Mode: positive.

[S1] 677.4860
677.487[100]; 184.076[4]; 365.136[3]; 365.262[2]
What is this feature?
Ion formula probably C35H70N2O8P+. Retention time: 7.5 min.
Fragment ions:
184.076: C12H10NO+
677.487: C35H70N2O8P+ precursor

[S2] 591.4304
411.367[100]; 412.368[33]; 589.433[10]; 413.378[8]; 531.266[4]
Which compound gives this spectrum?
Likely formula C35H58O7 ([M+H]+, ion C35H59O7+). This scan alone may not settle the call. (p = 0.85). Retention time: 7.9 min.
Structure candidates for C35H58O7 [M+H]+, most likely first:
CCC(CCC(C)C1CCC2C3C(=O)C=C4CC(OC5OC(CO)C(O)C(O)C5O)CCC4(C)C3CCC12C)C(C)C 0.38
not listed 0.62
Fragment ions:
411.367: C29H47O+
413.378: C29H49O+

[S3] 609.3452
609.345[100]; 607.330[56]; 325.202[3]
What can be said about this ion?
Ion formula probably C34H50NaO8+. Retention time: 7.4 min.

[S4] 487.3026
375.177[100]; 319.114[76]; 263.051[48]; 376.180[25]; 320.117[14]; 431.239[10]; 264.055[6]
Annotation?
[M+H]+ of C29H43O4P; best candidate, uncertain: CC(C)(C)c1cc2c(c(C(C)(C)C)c1)OP(=O)(O)Oc1c(cc(C(C)(C)C)cc1C(C)(C)C)C2. Retention time: 7.6 min.

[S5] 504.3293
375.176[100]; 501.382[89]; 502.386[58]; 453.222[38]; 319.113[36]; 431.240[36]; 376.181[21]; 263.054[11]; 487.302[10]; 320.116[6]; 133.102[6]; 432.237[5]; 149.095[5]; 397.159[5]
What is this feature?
Ion formula probably C29H47NO4P+. This ion alone may not settle the call. Retention time: 7.6 min.

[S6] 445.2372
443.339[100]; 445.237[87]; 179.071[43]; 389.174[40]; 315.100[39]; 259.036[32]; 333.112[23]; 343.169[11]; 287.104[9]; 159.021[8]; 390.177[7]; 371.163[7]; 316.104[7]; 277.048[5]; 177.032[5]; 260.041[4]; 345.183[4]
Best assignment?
Ion formula probably C20H39NaO7P+. This scan alone may not settle the call. (p = 0.81). Retention time: 7.4 min.
Fragment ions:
179.071: C10H11O3+
259.036: C8H13NaO6P+
277.048: C8H15NaO7P+
287.104: C11H21NaO5P+
315.100: C12H21NaO6P+
333.112: C12H23NaO7P+
371.163: C16H29NaO6P+ (loss of C4H10O)
389.174: C16H31NaO7P+ (loss of C4H8)
445.237: C20H39NaO7P+ precursor

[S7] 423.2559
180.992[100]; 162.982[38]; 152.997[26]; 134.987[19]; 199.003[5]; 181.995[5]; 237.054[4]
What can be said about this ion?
Ion formula probably C20H40O7P+. This scan alone may not settle the call. Some main peaks are unassigned, so the spectrum may be mixed. Retention time: 7.4 min.

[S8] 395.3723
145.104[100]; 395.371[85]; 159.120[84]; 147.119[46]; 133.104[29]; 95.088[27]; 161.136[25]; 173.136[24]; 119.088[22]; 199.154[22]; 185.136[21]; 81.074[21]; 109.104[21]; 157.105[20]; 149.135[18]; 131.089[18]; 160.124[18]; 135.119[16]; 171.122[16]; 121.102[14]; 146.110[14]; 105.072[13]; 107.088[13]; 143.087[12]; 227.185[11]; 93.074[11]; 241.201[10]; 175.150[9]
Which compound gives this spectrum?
Ion formula probably C29H47+. This scan alone may not settle the call. Some main peaks are unassigned, so the spectrum may be mixed. Retention time: 7.7 min.

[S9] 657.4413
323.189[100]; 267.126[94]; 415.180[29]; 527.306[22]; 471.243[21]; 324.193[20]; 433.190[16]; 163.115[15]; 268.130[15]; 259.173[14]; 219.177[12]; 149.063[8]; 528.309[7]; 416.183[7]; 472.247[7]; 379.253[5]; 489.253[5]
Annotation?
[M+H]+ of C39H60O8; best candidate, uncertain: CC(C)(C)c1cc(CCC(=O)OCC(CO)(CO)COC(=O)CCc2cc(C(C)(C)C)c(O)c(C(C)(C)C)c2)cc(C(C)(C)C)c1O. Class: Benzene and substituted derivatives. (p = 0.65). Retention time: 8.1 min.
Structure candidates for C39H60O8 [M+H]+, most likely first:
CC(C)(C)c1cc(CCC(=O)OCC(CO)(CO)COC(=O)CCc2cc(C(C)(C)C)c(O)c(C(C)(C)C)c2)cc(C(C)(C)C)c1O 0.65
CC(C)(C)c1cc(CCC(=O)OCC(C)(COC(=O)CCc2cc(C(C)(C)C)c(O)c(C(C)(C)C)c2)C(O)O)cc(C(C)(C)C)c1O 0.07
not listed 0.28
Fragment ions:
323.189: C18H27O5+
379.253: C22H35O5+
415.180: C23H27O7+
433.190: C23H29O8+
471.243: C27H35O7+
489.253: C27H37O8+
527.306: C31H43O7+

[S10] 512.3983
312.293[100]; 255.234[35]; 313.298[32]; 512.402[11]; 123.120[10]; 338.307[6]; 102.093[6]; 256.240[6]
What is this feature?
Ion formula probably C29H54NO6+. This scan alone may not settle the call. (p = 0.65). Retention time: 6.7 min.
Structure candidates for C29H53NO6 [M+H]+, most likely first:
CCCCCCCCCCCCCC(=O)OCCN1C(C)(C)CC(OC(=O)CCC(=O)O)CC1(C)C (in silico) 0.11
not listed 0.89
Fragment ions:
102.093: C5H12NO+
255.234: C16H31O2+
312.293: C19H38NO2+
338.307: C21H40NO2+

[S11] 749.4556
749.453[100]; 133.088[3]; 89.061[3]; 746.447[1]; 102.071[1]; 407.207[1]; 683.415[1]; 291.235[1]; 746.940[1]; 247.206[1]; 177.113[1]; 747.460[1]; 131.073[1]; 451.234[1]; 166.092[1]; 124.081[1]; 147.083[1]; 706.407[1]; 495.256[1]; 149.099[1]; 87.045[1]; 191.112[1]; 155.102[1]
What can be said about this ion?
By mass alone: 89.061 C4H9O2+, 87.045 C4H7O2+. Possible markers: 89.061 (polyethylene glycol unit). No formula scored well. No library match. Retention time: 6.9 min.

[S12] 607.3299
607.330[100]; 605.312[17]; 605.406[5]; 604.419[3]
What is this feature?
Ion formula probably C34H48NaO8+. This scan alone may not settle the call. Retention time: 7.4 min.

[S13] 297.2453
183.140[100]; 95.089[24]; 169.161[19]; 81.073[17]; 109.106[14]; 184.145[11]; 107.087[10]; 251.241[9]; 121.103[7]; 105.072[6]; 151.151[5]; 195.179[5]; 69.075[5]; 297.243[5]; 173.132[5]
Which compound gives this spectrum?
Ion formula probably C18H33O3+. (p = 0.90). Retention time: 7.0 min.
Fragment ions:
107.087: C8H11+
183.140: C11H19O2+
297.243: C18H33O3+ precursor

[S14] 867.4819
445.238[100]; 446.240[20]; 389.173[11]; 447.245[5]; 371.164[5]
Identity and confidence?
Ion formula probably C40H78NaO14P2+. (p = 0.73). Retention time: 7.5 min.

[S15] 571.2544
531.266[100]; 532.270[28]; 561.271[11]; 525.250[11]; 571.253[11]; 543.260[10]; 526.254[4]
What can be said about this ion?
Mass differences fit CO to 543.260, CH2O2 to 525.250. Ranked ion formulas (unconfirmed): C29H40NaO10+ (score 0.15, explains 64%). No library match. Retention time: 7.6 min.

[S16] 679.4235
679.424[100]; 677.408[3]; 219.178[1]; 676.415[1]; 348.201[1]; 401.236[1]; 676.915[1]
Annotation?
Ion formula probably C39H60NaO8+. This scan alone may not settle the call. Retention time: 8.1 min.

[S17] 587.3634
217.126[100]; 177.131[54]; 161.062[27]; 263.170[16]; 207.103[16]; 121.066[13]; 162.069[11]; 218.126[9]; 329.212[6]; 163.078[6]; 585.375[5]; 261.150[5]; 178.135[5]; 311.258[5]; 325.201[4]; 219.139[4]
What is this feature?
Ion formula probably C34H51O8+. This scan alone may not settle the call. Some main peaks are unassigned, so the spectrum may be mixed. Retention time: 7.4 min.

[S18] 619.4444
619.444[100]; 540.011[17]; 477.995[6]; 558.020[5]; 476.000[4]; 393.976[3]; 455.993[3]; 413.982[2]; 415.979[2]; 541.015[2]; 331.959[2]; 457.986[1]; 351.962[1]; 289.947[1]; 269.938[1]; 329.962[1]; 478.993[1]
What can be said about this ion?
Ion formula probably C31H64NaO10+. This ion alone may not settle the call. Retention time: 7.2 min.

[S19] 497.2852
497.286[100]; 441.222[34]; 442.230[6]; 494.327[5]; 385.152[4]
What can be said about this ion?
Likely formula C28H43O4P ([M+Na]+, ion C28H43NaO4P+). Class: Organic phosphoric acids and derivatives. This ion alone may not settle the call. (p = 0.85). Retention time: 8.0 min.
Fragment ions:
385.152: C20H27NaO4P+
441.222: C24H35NaO4P+ (loss of C4H8)

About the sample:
Mass spectrometer: maXis
Run type: blank
Method: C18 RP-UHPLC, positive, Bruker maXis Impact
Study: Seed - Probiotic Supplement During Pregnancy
